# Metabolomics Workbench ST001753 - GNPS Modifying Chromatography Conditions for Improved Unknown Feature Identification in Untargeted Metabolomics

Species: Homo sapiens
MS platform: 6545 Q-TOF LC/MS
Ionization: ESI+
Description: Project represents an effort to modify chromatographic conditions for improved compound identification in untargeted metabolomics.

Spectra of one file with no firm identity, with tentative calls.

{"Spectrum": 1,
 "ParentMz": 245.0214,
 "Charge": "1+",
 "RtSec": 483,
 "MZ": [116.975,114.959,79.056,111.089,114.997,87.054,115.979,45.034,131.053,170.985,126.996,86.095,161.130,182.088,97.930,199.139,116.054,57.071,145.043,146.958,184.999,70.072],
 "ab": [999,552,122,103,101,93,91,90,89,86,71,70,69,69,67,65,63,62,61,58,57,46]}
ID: By mass alone: 45.034 C2H5O+. Formula: undetermined. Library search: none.

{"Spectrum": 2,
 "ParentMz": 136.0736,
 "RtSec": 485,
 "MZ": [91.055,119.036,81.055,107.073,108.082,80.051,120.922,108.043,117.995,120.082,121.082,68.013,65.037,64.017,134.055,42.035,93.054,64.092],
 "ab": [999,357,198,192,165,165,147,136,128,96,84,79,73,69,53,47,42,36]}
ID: Neutral losses: C2H4 to 108.043. Formula: undetermined. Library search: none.

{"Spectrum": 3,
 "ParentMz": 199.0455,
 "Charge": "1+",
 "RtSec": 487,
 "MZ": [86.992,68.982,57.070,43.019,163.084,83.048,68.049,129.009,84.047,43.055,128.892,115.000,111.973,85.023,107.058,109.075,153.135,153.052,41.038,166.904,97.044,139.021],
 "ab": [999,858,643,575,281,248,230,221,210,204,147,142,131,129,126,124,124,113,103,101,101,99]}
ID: By mass alone: 41.038 C3H5+. Formula: undetermined. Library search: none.

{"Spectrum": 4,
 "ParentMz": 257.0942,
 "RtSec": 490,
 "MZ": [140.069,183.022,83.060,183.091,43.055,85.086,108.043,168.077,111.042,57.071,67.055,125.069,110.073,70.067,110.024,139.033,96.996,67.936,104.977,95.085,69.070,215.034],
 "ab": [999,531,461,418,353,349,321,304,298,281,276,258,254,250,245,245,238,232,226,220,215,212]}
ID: By mass alone: 110.024 C5H4NO2+, 95.085 C7H11+, 83.060 C4H7N2+, 69.070 C5H9+, 67.055 C5H7+, 43.055 C3H7+. Formula: undetermined. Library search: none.

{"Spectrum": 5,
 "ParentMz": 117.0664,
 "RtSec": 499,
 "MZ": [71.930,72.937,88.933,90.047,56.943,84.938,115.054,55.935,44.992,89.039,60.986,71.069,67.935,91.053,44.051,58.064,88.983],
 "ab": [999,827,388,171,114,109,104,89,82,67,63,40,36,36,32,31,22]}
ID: Formula: undetermined. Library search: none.

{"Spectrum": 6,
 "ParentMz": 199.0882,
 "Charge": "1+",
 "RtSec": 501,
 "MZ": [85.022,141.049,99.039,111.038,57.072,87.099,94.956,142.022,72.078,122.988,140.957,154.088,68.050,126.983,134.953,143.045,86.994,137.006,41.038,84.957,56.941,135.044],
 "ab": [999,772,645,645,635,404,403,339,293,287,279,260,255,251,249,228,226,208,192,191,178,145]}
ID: By mass alone: 41.038 C3H5+. Formula: undetermined. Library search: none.

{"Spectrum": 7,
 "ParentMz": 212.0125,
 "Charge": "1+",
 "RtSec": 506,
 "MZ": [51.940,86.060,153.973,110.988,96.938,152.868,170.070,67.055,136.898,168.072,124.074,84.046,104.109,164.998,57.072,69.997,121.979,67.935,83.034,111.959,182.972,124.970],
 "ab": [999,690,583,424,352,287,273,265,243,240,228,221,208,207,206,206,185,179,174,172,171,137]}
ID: Formula: undetermined. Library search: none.

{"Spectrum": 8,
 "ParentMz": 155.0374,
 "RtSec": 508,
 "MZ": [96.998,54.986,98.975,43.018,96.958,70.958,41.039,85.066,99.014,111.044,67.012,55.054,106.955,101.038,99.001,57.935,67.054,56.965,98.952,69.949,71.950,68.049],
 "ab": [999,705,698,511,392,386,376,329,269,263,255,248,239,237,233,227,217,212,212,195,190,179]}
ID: Likely formula C4H10O4S ([M+H]+, ion C4H11O4S+). Much of the strong signal is not assigned to this ion.

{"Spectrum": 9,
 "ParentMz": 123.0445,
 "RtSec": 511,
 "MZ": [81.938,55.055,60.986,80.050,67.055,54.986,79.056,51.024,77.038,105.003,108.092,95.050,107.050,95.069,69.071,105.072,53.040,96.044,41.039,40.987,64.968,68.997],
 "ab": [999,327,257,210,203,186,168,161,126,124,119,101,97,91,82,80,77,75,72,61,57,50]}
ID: Likely formula C7H6O2 ([M+H]+, ion C7H7O2+). Much of the strong signal is not assigned to this ion.

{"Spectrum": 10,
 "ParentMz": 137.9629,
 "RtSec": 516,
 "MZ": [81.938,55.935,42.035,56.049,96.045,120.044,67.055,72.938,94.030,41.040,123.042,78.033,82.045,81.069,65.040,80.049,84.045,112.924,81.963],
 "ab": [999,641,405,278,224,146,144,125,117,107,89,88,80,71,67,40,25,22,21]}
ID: Likely iron adduct ion: FeC4H4NO+. (p = 0.89)

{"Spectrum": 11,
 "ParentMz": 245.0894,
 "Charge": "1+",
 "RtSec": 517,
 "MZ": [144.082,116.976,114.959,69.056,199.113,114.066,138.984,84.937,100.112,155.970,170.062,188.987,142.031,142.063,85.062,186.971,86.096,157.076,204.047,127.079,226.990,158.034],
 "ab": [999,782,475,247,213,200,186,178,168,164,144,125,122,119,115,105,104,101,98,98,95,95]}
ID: Neutral losses: C6H8O6 to 69.056. By mass alone: 144.082 C10H10N+, 86.096 C5H12N+. Formula: undetermined. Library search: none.

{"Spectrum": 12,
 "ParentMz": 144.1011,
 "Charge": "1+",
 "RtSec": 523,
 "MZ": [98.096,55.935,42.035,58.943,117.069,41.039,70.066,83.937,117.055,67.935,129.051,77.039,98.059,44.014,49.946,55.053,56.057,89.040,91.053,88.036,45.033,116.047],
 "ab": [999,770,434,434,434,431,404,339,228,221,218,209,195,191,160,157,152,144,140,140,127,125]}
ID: Best ion formula, uncertain: C7H14NO2+.

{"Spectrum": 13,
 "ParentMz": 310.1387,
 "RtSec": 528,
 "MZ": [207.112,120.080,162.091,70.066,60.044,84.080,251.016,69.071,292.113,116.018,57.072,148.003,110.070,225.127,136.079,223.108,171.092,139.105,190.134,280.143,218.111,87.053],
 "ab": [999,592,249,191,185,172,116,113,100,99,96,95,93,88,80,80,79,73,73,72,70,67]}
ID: Likely formula C14H19N3O5 ([M+H]+, ion C14H20N3O5+). (p = 0.74).
Ranked candidates for C14H19N3O5 [M+H]+: Ser-Phe-Gly, NC(CO)C(=O)NC(Cc1ccccc1)C(=O)NCC(=O)O (38%); Ser-Gly-Phe, NC(CO)C(=O)NCC(=O)NC(Cc1ccccc1)C(=O)O (5%); Phe-Ser-Gly, NC(Cc1ccccc1)C(=O)NC(CO)C(=O)NCC(=O)O (4%); not listed (53%)
Assigned peaks: 223.108 = C11H15N2O3+ loss of C3H5NO2; 207.112 = C11H15N2O2+; 190.134 = C11H16N3+; 171.092 = C11H11N2+; 162.091 = C10H12NO+; 120.080 = C8H10N+; 110.070 = C5H8N3+; 84.080 = C5H10N+; 70.066 = C4H8N+; 69.071 = C5H9+; 60.044 = C2H6NO+

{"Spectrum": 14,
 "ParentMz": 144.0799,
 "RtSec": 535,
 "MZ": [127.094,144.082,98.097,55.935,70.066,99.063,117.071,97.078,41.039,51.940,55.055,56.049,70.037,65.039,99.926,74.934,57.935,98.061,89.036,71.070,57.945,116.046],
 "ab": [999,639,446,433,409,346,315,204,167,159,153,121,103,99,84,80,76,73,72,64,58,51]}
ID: By mass alone: 117.071 C9H9+, 70.066 C4H8N+, 65.039 C5H5+, 56.049 C3H6N+, 55.055 C4H7+, 41.039 C3H5+. Formula: undetermined. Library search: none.

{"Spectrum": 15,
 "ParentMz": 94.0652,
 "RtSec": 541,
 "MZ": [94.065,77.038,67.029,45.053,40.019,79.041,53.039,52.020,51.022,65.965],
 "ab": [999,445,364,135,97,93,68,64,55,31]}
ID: Likely Aniline, Nc1ccccc1 (C6H7N, [M+H]+). (p = 0.73).
Ranked candidates for C6H7N [M+H]+: Aniline, Nc1ccccc1 (73%); not listed (27%)
Assigned peaks: 94.065 = C6H8N+ (precursor); 77.038 = C6H5+ phenyl; 53.039 = C4H5+ loss of C2H3N; 51.022 = C4H3+ loss of C2H5N; 40.019 = C2H2N+ loss of C4H6
